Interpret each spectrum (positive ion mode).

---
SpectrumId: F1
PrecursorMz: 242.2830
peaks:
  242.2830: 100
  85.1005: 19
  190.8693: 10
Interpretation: Ion formula probably C16H36N+. This scan alone may not settle the call. (p = 0.80). Retention 12.4 min.

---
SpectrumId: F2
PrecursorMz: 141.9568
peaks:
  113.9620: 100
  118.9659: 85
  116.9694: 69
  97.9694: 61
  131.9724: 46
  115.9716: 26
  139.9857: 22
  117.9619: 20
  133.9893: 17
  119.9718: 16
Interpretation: Reads as inorganic or metal-containing ion. (p = 0.80). Retention 12.7 min.

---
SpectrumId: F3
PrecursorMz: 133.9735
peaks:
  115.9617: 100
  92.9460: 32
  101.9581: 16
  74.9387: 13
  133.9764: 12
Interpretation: Precursor loses H2O to 115.9617. Fragments: 115.9617 C3H2NS2+, 92.9460 CHOS2+. Ion formula probably C3H4NOS2+. (p = 0.54). Retention 12.8 min.

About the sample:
Species: Homo sapiens
Instrument: maXis
Run details: material: feces (swab extract); extract: 90% ethanol-water
Data set: AMG Veg 500 09222016
